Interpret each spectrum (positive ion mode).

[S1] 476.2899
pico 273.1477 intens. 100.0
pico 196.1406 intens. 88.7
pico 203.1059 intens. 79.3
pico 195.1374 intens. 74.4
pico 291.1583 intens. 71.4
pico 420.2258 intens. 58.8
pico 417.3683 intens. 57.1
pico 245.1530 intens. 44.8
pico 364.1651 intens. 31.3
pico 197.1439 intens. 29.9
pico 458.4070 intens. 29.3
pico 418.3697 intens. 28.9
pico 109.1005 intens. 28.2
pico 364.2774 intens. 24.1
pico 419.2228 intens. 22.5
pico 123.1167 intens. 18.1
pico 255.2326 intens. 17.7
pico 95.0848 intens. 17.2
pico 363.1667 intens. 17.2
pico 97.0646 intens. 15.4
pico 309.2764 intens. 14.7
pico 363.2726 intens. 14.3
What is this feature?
Fragments with one fitting formula: 123.1167 C9H15+, 109.1005 C8H13+, 97.0646 C6H9O+, 95.0848 C7H11+. No formula scored well. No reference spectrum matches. Elutes at 1669 s.

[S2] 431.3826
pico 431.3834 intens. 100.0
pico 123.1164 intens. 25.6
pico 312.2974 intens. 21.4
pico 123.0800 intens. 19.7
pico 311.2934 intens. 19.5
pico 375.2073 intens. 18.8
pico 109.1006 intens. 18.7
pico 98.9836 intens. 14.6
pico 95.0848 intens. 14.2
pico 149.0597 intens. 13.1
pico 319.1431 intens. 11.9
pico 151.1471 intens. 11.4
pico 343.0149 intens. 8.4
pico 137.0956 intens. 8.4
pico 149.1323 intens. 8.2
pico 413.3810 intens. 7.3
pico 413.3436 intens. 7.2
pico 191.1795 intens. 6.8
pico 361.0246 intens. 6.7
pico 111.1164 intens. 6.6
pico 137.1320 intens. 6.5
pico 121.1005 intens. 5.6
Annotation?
Fragments with one fitting formula: 151.1471 C11H19+, 149.1323 C11H17+, 137.1320 C10H17+, 137.0956 C9H13O+, 123.1164 C9H15+, 123.0800 C8H11O+, 121.1005 C9H13+, 111.1164 C8H15+, 109.1006 C8H13+, 95.0848 C7H11+. No formula scored well. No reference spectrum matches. Elutes at 1674 s.

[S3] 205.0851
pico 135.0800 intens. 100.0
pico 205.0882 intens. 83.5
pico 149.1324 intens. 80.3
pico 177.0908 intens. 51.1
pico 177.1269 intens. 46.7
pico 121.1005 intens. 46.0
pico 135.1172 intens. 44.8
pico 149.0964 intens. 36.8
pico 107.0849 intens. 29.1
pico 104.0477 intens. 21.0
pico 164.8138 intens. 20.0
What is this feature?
Fragments with one fitting formula: 149.0964 C10H13O+, 135.0800 C9H11O+, 107.0849 C8H11+. No formula scored well. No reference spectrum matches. Elutes at 1683 s.

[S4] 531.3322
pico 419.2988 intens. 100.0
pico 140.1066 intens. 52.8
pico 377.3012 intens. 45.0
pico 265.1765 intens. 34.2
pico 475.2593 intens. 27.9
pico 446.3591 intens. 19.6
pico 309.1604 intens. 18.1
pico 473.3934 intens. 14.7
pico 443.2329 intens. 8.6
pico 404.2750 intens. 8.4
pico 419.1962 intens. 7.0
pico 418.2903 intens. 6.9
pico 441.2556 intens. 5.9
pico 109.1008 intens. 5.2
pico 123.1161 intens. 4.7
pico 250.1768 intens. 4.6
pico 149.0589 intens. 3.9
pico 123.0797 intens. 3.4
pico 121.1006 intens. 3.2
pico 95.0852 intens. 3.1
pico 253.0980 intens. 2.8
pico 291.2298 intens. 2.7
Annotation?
Fragments with one fitting formula: 140.1066 C8H14NO+, 109.1008 C8H13+. No formula scored well. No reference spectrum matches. Elutes at 1685 s.

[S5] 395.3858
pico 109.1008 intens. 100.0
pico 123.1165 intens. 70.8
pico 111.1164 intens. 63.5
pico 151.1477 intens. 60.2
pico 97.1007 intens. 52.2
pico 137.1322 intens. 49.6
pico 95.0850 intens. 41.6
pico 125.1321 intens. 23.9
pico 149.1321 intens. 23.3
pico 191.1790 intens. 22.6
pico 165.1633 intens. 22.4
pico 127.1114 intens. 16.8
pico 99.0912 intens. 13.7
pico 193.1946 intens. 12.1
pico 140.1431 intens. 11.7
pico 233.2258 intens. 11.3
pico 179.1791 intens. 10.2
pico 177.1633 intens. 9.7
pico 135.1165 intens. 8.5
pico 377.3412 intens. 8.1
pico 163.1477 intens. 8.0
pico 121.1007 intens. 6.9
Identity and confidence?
Fragments with one fitting formula: 165.1633 C12H21+, 163.1477 C12H19+, 151.1477 C11H19+, 149.1321 C11H17+, 140.1431 C9H18N+, 137.1322 C10H17+, 135.1165 C10H15+, 127.1114 C8H15O+, 125.1321 C9H17+, 123.1165 C9H15+, 121.1007 C9H13+, 111.1164 C8H15+, 109.1008 C8H13+, 99.0912 C5H11N2+, 97.1007 C7H13+, 95.0850 C7H11+. No formula scored well. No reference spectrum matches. Elutes at 1697 s.

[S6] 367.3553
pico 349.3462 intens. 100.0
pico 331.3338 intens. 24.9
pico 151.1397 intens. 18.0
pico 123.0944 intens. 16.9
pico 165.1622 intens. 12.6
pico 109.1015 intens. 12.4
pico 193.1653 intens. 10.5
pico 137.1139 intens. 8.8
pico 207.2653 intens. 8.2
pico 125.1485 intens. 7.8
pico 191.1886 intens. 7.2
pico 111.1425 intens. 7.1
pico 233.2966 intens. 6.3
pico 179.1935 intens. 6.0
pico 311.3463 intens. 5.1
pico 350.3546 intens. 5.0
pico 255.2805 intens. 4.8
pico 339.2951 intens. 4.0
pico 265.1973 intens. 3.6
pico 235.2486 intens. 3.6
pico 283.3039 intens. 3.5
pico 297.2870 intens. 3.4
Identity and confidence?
Fragments with one fitting formula: 109.1015 C8H13+. No formula scored well. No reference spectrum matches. Elutes at 1704 s.

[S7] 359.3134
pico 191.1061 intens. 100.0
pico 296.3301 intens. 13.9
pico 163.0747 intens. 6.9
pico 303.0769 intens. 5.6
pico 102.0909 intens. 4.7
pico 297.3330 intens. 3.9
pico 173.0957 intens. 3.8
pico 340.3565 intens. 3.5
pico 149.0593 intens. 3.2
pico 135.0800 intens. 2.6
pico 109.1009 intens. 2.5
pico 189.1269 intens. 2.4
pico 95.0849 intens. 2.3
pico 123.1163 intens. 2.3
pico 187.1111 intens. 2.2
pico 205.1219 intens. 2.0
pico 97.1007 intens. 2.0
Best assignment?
No formula scored well. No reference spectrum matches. Elutes at 1726 s.

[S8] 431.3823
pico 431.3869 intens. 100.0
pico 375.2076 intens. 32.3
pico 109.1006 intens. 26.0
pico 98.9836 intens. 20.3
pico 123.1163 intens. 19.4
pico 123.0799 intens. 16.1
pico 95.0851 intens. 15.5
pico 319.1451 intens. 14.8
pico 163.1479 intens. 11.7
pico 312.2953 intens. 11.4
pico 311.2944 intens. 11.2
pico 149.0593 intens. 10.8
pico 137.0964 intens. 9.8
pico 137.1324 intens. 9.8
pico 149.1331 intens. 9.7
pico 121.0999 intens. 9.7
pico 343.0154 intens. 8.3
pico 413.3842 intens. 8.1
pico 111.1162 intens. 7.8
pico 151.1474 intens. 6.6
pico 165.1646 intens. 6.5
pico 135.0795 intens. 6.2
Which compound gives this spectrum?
Fragments with one fitting formula: 163.1479 C12H19+, 151.1474 C11H19+, 137.1324 C10H17+, 137.0964 C9H13O+, 123.1163 C9H15+, 111.1162 C8H15+, 109.1006 C8H13+, 95.0851 C7H11+. No formula scored well. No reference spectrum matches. Elutes at 1738 s.

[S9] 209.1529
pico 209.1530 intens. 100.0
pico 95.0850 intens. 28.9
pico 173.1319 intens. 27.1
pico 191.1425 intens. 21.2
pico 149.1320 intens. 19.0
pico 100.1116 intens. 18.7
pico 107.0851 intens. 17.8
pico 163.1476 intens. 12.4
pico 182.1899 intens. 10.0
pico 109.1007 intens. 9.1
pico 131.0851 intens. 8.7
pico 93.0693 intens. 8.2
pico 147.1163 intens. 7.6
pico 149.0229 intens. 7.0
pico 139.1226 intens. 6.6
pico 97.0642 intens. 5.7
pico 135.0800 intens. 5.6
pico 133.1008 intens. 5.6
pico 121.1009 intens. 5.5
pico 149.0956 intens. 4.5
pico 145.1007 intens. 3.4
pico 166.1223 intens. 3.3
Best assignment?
Fragments with one fitting formula: 166.1223 C10H16NO+, 163.1476 C12H19+, 149.1320 C11H17+, 149.0956 C10H13O+, 147.1163 C11H15+, 139.1226 C8H15N2+, 135.0800 C9H11O+, 133.1008 C10H13+, 121.1009 C9H13+, 109.1007 C8H13+, 107.0851 C8H11+, 100.1116 C6H14N+, 95.0850 C7H11+, 93.0693 C7H9+. No formula scored well. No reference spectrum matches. Elutes at 1739 s.

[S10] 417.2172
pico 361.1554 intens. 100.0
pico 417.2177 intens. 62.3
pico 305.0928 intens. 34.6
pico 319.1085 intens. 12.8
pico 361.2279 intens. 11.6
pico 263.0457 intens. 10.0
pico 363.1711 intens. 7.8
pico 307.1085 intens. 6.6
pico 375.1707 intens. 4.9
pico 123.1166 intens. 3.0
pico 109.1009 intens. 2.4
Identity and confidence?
No formula scored well. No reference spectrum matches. Elutes at 1740 s.

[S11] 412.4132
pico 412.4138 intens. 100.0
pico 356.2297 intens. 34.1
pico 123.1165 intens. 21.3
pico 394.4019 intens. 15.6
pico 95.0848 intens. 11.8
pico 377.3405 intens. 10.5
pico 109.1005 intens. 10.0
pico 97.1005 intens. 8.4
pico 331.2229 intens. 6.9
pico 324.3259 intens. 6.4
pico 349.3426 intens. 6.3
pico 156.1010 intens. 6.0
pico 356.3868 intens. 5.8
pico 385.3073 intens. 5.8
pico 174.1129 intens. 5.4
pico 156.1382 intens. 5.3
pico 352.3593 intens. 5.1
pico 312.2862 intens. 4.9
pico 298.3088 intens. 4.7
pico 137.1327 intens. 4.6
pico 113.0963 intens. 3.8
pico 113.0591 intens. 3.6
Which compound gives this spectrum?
Fragments with one fitting formula: 156.1382 C9H18NO+, 137.1327 C10H17+, 123.1165 C9H15+, 113.0963 C7H13O+, 109.1005 C8H13+, 97.1005 C7H13+, 95.0848 C7H11+. No formula scored well. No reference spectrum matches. Elutes at 1746 s.

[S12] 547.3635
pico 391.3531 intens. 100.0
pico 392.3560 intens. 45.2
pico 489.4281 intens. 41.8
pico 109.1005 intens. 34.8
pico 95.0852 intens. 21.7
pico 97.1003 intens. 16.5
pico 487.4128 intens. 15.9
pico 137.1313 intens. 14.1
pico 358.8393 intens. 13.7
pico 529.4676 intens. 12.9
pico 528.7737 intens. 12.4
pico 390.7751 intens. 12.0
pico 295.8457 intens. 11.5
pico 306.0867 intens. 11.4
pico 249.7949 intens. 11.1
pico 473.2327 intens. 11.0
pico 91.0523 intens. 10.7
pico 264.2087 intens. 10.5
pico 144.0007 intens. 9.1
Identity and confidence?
Fragments with one fitting formula: 109.1005 C8H13+, 97.1003 C7H13+, 95.0852 C7H11+. No formula scored well. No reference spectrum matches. Elutes at 1747 s.

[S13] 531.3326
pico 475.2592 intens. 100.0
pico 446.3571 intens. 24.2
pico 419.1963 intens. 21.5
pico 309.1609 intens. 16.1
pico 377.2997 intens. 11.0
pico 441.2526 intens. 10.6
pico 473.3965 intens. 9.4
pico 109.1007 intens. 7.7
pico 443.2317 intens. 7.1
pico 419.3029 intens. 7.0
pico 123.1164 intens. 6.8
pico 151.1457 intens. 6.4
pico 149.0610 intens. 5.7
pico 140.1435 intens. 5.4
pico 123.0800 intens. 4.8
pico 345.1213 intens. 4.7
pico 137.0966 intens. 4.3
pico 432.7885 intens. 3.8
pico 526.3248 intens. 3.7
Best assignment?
Fragments with one fitting formula: 140.1435 C9H18N+, 123.1164 C9H15+, 109.1007 C8H13+. No formula scored well. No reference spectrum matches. Elutes at 1754 s.

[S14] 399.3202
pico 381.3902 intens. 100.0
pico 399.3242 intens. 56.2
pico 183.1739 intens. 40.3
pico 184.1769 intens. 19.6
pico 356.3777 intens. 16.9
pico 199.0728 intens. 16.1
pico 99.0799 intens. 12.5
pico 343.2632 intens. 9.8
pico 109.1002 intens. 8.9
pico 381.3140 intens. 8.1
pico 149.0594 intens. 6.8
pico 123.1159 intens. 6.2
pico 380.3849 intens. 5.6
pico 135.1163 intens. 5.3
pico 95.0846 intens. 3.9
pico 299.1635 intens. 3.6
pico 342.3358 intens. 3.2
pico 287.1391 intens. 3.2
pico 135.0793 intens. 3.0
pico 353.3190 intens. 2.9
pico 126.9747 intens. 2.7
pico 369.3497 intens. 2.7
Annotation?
Fragments with one fitting formula: 135.1163 C10H15+, 123.1159 C9H15+, 109.1002 C8H13+. No formula scored well. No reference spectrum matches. Elutes at 1762 s.

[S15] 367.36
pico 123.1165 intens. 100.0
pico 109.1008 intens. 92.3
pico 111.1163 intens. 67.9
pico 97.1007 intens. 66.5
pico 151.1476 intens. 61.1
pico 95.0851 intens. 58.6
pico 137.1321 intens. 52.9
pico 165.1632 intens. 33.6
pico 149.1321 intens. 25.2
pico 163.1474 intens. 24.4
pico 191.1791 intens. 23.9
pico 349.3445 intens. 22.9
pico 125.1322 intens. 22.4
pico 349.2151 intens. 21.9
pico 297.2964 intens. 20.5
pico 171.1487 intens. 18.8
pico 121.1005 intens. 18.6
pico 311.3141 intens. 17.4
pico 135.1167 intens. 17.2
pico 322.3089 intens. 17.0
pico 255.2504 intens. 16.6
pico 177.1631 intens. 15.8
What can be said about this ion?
Fragments with one fitting formula: 165.1632 C12H21+, 163.1474 C12H19+, 151.1476 C11H19+, 149.1321 C11H17+, 137.1321 C10H17+, 135.1167 C10H15+, 125.1322 C9H17+, 123.1165 C9H15+, 121.1005 C9H13+, 111.1163 C8H15+, 109.1008 C8H13+, 97.1007 C7H13+, 95.0851 C7H11+. No formula scored well. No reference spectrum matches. Elutes at 1766 s.

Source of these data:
Source: Homo sapiens
Mass spectrometer: LTQ Orbitrap Velos
Study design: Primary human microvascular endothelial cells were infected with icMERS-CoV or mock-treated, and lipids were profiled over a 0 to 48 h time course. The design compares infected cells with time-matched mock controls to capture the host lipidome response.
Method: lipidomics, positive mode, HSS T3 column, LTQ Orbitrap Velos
Time: 36 h
Extract: MPLEx chloroform phase (lipids)
Treatment: mock infection
Material: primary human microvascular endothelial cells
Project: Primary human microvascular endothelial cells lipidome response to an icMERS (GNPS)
Keywords: omics, lipidomics, MERS-CoV
Accession: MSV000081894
